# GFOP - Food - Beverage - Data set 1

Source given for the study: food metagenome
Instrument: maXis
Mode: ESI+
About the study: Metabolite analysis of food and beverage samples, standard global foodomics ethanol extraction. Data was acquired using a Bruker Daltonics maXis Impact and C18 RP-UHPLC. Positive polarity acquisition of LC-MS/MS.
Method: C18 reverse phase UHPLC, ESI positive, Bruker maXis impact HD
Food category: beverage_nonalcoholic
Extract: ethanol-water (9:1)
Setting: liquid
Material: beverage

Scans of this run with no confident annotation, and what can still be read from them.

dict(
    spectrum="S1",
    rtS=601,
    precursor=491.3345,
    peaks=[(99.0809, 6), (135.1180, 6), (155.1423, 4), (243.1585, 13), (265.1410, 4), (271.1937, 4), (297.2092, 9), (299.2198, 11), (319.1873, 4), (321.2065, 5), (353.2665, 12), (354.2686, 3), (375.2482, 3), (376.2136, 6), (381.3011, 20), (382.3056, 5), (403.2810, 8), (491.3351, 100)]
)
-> Composition C27H48NaO6+; not identified further. Likely class: Glycerolipids.
Peak assignments: m/z 491.3351 C27H48NaO6+ (precursor); m/z 403.2810 C23H40NaO4+ loss of C4H8O2; m/z 353.2665 C19H38NaO4+; m/z 321.2065 C19H29O4+; m/z 319.1873 C17H28NaO4+; m/z 299.2198 C15H32NaO4+; m/z 265.1410 C13H22NaO4+; m/z 243.1585 C13H23O4+; m/z 155.1423 C10H19O+; m/z 99.0809 C6H11O+

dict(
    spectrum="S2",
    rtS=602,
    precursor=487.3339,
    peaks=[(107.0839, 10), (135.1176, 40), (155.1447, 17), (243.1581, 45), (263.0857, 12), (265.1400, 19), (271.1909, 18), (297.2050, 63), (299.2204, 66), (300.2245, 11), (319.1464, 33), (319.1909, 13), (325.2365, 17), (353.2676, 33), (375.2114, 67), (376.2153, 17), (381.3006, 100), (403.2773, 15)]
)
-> No confident match or formula.

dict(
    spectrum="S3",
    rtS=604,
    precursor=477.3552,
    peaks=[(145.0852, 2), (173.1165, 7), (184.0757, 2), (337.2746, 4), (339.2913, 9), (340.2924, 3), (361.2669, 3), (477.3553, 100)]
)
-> Best ion formula, uncertain: C27H50NaO5+.

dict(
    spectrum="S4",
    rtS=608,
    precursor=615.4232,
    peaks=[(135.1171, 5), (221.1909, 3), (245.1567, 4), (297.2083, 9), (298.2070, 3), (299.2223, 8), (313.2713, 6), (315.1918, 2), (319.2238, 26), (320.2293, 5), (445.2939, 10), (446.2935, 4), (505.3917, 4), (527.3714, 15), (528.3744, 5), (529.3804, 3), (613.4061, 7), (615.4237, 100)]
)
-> Composition C35H60NaO7+; not identified further. A better scan would help confirm this.

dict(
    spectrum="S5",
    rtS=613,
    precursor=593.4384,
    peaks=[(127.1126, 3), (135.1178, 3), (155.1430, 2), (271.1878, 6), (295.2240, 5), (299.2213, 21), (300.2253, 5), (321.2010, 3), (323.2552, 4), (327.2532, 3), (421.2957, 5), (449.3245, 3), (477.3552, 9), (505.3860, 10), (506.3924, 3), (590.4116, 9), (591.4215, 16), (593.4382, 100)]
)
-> Best ion formula, uncertain: C33H62NaO7+.
Peak assignments: m/z 593.4382 C33H62NaO7+ (precursor); m/z 477.3552 C27H50NaO5+; m/z 449.3245 C25H46NaO5+; m/z 327.2532 C19H35O4+; m/z 323.2552 C18H36NaO3+; m/z 299.2213 C17H31O4+; m/z 295.2240 C16H32NaO3+; m/z 271.1878 C13H28NaO4+; m/z 155.1430 C10H19O+

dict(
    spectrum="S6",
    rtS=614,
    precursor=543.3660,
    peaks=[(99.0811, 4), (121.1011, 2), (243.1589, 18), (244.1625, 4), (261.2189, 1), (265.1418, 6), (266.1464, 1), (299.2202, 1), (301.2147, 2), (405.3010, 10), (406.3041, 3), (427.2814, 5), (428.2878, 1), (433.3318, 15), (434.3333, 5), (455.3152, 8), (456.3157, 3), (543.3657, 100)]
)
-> Best ion formula, uncertain: C31H52NaO6+.
Peak assignments: m/z 543.3657 C31H52NaO6+ (precursor); m/z 455.3152 C29H43O4+ loss of C2H9NaO2; m/z 433.3318 C27H45O4+; m/z 427.2814 C25H40NaO4+; m/z 301.2147 C20H29O2+; m/z 299.2202 C17H31O4+; m/z 261.2189 C16H30NaO+; m/z 243.1589 C13H23O4+; m/z 121.1011 C9H13+; m/z 99.0811 C6H11O+

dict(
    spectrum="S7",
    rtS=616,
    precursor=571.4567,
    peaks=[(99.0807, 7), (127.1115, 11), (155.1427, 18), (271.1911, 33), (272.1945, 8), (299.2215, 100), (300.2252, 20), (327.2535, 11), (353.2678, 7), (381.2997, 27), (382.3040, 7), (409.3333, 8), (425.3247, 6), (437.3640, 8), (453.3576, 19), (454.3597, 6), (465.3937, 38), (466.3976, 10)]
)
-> Best ion formula, uncertain: C33H63O7+.
Peak assignments: m/z 465.3937 C29H53O4+; m/z 453.3576 C27H49O5+; m/z 425.3247 C25H45O5+; m/z 381.2997 C23H41O4+; m/z 353.2678 C21H37O4+; m/z 327.2535 C19H35O4+; m/z 299.2215 C17H31O4+; m/z 155.1427 C10H19O+; m/z 127.1115 C8H15O+; m/z 99.0807 C6H11O+

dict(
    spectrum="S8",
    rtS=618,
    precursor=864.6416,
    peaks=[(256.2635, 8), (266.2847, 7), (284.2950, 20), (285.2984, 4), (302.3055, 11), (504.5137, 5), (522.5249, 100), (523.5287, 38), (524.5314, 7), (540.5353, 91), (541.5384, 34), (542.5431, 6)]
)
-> A weak lead: Hex2Cer 34:0;O2, C46H89NO13, [M+H]+.
Peak assignments: m/z 540.5353 C34H70NO3+; m/z 522.5249 C34H68NO2+; m/z 504.5137 C34H66NO+; m/z 302.3055 C18H40NO2+; m/z 284.2950 C18H38NO+; m/z 266.2847 C18H36N+; m/z 256.2635 C16H34NO+

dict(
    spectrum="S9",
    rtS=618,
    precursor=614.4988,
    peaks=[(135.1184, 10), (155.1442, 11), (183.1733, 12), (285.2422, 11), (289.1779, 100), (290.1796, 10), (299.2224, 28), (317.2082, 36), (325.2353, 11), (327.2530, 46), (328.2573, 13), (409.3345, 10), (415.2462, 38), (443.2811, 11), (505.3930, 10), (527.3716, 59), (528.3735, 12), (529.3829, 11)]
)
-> Best ion formula, uncertain: C35H68NO7+.

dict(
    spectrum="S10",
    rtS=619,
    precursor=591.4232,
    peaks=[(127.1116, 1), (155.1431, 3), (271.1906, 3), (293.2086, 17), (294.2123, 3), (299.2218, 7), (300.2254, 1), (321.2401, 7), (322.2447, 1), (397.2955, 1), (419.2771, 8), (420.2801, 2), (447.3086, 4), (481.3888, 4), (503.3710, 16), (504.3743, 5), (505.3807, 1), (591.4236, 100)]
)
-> C33H60NaO7+; most likely C33H60O7 as [M+Na]+. No structure assigned.
Peak assignments: m/z 591.4236 C33H60NaO7+ (precursor); m/z 481.3888 C29H53O5+; m/z 447.3086 C25H44NaO5+; m/z 419.2771 C23H40NaO5+; m/z 397.2955 C23H41O5+; m/z 321.2401 C18H34NaO3+; m/z 299.2218 C17H31O4+; m/z 293.2086 C16H30NaO3+; m/z 271.1906 C15H27O4+; m/z 155.1431 C10H19O+; m/z 127.1116 C8H15O+

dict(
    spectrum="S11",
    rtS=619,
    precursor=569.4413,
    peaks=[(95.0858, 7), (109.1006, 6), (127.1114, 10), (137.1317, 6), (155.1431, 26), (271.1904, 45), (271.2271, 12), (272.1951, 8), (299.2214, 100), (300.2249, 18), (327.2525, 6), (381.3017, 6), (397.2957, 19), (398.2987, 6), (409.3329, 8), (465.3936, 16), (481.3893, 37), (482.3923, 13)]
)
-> C33H61O7+; most likely C33H60O7 as [M+H]+. No structure assigned.
Peak assignments: m/z 481.3893 C29H53O5+ loss of C4H8O2; m/z 465.3936 C29H53O4+; m/z 327.2525 C19H35O4+; m/z 299.2214 C17H31O4+; m/z 271.2271 C16H31O3+; m/z 271.1904 C15H27O4+; m/z 155.1431 C10H19O+; m/z 137.1317 C10H17+; m/z 127.1114 C8H15O+; m/z 109.1006 C8H13+; m/z 95.0858 C7H11+

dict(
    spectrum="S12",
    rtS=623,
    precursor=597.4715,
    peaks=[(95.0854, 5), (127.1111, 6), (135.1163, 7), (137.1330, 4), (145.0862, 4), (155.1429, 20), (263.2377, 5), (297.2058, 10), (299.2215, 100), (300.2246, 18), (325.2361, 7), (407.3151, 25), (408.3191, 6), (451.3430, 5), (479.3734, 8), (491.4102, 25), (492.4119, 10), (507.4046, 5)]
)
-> Best ion formula, uncertain: C35H65O7+.
Peak assignments: m/z 507.4046 C31H55O5+ loss of C4H10O2; m/z 491.4102 C31H55O4+; m/z 479.3734 C29H51O5+; m/z 407.3151 C25H43O4+; m/z 325.2361 C19H33O4+; m/z 299.2215 C17H31O4+; m/z 297.2058 C17H29O4+; m/z 155.1429 C10H19O+; m/z 137.1330 C10H17+; m/z 135.1163 C10H15+; m/z 127.1111 C8H15O+; m/z 95.0854 C7H11+

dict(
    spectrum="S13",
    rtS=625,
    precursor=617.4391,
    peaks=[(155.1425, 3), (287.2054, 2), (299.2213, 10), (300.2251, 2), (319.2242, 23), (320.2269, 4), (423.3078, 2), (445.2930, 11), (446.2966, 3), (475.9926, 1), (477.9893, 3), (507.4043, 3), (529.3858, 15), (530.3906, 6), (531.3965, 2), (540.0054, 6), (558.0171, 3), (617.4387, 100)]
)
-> Best ion formula, uncertain: C35H62NaO7+. This ion alone may not settle the call.
Peak assignments: m/z 617.4387 C35H62NaO7+ (precursor); m/z 529.3858 C31H54NaO5+ loss of C4H8O2; m/z 507.4043 C31H55O5+; m/z 445.2930 C25H42NaO5+; m/z 423.3078 C23H44NaO5+; m/z 319.2242 C18H32NaO3+; m/z 299.2213 C17H31O4+; m/z 155.1425 C10H19O+

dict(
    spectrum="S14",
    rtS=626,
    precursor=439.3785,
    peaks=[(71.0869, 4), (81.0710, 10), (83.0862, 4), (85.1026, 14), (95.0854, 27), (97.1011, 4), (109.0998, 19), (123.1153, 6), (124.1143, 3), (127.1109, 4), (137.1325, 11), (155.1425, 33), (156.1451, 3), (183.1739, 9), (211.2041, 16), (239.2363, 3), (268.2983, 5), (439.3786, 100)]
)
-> By mass alone: 155.1425 C10H19O+, 137.1325 C10H17+, 97.1011 C7H13+, 95.0854 C7H11+.

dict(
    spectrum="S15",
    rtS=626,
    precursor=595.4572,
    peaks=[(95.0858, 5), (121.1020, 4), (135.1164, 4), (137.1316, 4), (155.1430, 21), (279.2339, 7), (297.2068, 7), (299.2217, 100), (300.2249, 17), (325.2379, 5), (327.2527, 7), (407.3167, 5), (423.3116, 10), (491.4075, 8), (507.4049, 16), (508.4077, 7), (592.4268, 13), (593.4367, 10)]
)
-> Best ion formula, uncertain: C35H63O7+.
Peak assignments: m/z 507.4049 C31H55O5+ loss of C4H8O2; m/z 491.4075 C31H55O4+; m/z 327.2527 C19H35O4+; m/z 325.2379 C19H33O4+; m/z 299.2217 C17H31O4+; m/z 155.1430 C10H19O+; m/z 95.0858 C7H11+

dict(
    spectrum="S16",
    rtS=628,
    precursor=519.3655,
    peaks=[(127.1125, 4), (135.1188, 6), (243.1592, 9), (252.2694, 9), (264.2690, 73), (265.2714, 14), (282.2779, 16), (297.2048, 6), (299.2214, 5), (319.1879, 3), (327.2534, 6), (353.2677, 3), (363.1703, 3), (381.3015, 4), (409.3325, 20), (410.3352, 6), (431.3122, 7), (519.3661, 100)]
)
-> Composition C29H52NaO6+; not identified further.

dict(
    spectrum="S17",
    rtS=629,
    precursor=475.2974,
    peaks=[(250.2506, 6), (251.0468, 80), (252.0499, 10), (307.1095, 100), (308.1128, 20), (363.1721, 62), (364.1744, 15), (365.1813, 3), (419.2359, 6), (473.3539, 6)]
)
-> C28H44O4P+; most likely C28H43O4P as [M+H]+. No structure assigned. Likely class: Organic phosphoric acids and derivatives.
Ranked candidates for C28H43O4P [M+H]+: bis(2,4-ditert-butylphenyl) hydrogen phosphate, CC(C)(C)c1ccc(OP(=O)(O)Oc2ccc(C(C)(C)C)cc2C(C)(C)C)c(C(C)(C)C)c1 30%; bis(2,6-ditert-butylphenyl) hydrogen phosphate, CC(C)(C)c1cccc(C(C)(C)C)c1OP(=O)(O)Oc1c(C(C)(C)C)cccc1C(C)(C)C 7%; CC(C)(C)CC(C)(C)c1ccc(OP(=O)(O)Oc2ccc(C(C)(C)CC(C)(C)C)cc2)cc1 4%; bis(3,5-ditert-butylphenyl) hydrogen phosphate, CC(C)(C)c1cc(OP(=O)(O)Oc2cc(C(C)(C)C)cc(C(C)(C)C)c2)cc(C(C)(C)C)c1 3%; none of these 56%
Peak assignments: m/z 363.1721 C20H28O4P+; m/z 307.1095 C16H20O4P+; m/z 251.0468 C12H12O4P+

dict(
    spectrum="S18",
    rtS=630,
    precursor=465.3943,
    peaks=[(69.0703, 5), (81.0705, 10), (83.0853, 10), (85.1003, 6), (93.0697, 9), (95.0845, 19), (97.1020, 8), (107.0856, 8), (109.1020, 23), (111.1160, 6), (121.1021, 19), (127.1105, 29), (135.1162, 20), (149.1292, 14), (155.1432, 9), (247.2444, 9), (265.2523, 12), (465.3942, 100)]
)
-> By mass alone: 155.1432 C10H19O+, 135.1162 C10H15+, 107.0856 C8H11+, 93.0697 C7H9+, 83.0853 C6H11+, 69.0703 C5H9+.

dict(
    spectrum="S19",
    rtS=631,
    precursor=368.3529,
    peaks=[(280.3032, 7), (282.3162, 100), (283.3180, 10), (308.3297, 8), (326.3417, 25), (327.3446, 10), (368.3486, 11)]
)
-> Composition C23H46NO2+; not identified further.

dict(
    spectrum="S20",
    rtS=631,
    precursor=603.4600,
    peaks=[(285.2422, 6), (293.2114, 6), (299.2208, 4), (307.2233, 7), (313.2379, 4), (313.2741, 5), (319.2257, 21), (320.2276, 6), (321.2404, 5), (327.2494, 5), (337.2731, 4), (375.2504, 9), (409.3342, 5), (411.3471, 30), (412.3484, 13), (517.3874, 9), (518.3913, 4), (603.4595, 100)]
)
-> Unassigned.

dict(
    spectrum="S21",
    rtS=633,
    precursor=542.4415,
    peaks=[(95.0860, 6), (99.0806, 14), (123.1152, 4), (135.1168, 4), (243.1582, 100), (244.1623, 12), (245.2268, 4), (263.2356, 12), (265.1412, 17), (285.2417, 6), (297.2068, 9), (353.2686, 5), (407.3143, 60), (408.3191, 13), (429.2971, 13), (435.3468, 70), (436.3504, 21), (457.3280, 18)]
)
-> Best ion formula, uncertain: C31H60NO6+. Much of the strong signal is not assigned to this ion.

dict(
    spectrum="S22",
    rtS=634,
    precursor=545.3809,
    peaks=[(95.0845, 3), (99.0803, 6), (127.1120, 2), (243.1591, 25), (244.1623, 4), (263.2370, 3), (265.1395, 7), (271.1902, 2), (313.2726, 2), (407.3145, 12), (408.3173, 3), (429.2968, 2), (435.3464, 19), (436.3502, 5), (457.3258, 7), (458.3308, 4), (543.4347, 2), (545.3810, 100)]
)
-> Best ion formula, uncertain: C31H54NaO6+.
Peak assignments: m/z 545.3810 C31H54NaO6+ (precursor); m/z 435.3464 C27H47O4+; m/z 429.2968 C25H42NaO4+; m/z 407.3145 C25H43O4+; m/z 313.2726 C19H37O3+; m/z 271.1902 C15H27O4+; m/z 263.2370 C18H31O+; m/z 243.1591 C13H23O4+; m/z 127.1120 C8H15O+; m/z 99.0803 C6H11O+; m/z 95.0845 C7H11+

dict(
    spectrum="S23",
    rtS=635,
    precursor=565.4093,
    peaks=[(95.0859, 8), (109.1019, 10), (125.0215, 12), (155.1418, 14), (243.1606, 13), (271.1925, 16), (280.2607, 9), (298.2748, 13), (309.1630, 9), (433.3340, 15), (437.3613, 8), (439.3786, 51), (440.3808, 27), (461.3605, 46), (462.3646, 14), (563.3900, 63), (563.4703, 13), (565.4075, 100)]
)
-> By mass alone: 95.0859 C7H11+.

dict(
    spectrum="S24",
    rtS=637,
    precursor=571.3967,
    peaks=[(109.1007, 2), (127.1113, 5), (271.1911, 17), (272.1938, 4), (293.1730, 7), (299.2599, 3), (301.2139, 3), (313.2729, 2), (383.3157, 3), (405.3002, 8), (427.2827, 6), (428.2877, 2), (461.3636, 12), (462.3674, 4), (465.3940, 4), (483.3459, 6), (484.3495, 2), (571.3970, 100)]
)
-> Composition C33H56NaO6+; not identified further.

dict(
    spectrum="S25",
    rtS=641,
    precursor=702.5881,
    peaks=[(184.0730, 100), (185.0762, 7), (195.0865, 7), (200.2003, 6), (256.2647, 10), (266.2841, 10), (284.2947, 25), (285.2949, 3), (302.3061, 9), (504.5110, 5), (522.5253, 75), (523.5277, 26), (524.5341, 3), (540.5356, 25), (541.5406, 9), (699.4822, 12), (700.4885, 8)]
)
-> Losses from the precursor: C6H10O5 to 540.5356, C6H12O6 to 522.5253.
